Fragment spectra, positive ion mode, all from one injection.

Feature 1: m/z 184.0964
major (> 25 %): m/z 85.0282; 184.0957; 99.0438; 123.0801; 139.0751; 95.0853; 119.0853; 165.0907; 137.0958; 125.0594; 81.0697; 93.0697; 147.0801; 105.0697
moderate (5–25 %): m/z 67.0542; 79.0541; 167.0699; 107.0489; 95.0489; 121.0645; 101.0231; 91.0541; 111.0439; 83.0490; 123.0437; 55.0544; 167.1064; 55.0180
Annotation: Ion formula C9H14NO3+; adduct and structure open. A better scan would help confirm this. Retention time: 1.6 min.
Chance of each structure for C9H10O3 [M+NH4]+: 5% Paeonol, COc1ccc(C(C)=O)c(O)c1; 4% COc1ccc(C(C)=O)cc1O; 3% Acetovanillone, COc1cc(C(C)=O)ccc1O; 88% something else
Fragment ions: 184.0957: C9H14NO3+ (precursor); 167.0699: C9H11O3+ (NH3 lost); 139.0751: C8H11O2+ (CH3NO lost); 125.0594: C7H9O2+ (C2H5NO lost); 123.0801: C8H11O+ (CH3NO2 lost); 123.0437: C7H7O2+ (C2H7NO lost); 121.0645: C8H9O+ (CH5NO2 lost); 111.0439: C6H7O2+ (C3H7NO lost); 107.0489: C7H7O+ (C2H7NO2 lost); 105.0697: C8H9+ (CH5NO3 lost); 101.0231: C4H5O3+ (C5H9N lost); 99.0438: C5H7O2+ (C4H7NO lost); 95.0853: C7H11+ (C2H3NO3 lost); 95.0489: C6H7O+ (C3H7NO2 lost); 93.0697: C7H9+ (C2H5NO3 lost); 91.0541: C7H7+ (C2H7NO3 lost); 85.0282: C4H5O2+ (C5H9NO lost); 83.0490: C5H7O+ (C4H7NO2 lost); 81.0697: C6H9+ (C3H5NO3 lost); 79.0541: C6H7+ (C3H7NO3 lost); 67.0542: C5H7+ (C4H7NO3 lost); 55.0544: C4H7+ (C5H7NO3 lost); 55.0180: C3H3O+ (C6H11NO2 lost)

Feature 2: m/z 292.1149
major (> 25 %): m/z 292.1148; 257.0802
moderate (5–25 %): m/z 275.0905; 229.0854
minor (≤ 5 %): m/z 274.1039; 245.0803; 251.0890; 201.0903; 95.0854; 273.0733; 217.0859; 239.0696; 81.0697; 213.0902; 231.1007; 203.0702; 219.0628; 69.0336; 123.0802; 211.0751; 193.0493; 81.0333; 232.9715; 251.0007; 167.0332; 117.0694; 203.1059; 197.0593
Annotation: Ion formula C13H19NNaO5+; adduct and structure open. Another ion of the same compound would help confirm this. Retention time: 1.7 min.

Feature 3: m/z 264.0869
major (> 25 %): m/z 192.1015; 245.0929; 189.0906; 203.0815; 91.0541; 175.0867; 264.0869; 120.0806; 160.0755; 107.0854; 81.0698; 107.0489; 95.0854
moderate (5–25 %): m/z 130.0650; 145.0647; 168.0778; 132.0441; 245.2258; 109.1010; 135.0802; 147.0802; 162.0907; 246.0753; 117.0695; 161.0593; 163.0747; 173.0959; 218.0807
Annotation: Precursor loses H2O to 246.0753, CH2O2 to 218.0807, C5H8O4 to 132.0441. Fragments with one fitting formula: 135.0802 C9H11O+, 130.0650 C9H8N+, 120.0806 C8H10N+, 117.0695 C9H9+, 107.0854 C8H11+, 107.0489 C7H7O+, 95.0854 C7H11+, 91.0541 C7H7+, 81.0698 C6H9+. Commonly read as 130.0650 (indole methylene), 120.0806 (phenylalanine immonium), 91.0541 (benzyl or tropylium), though other structures fit. Retention time: 1.7 min.

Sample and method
Organism: Alternaria
Acquired on: Q Exactive
Study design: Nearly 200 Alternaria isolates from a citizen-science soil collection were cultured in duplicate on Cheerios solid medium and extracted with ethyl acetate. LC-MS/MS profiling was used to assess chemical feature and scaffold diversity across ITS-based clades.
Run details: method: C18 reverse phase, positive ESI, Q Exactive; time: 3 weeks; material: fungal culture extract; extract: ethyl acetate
Dataset: Chemical and Genetic Fungal Diversity
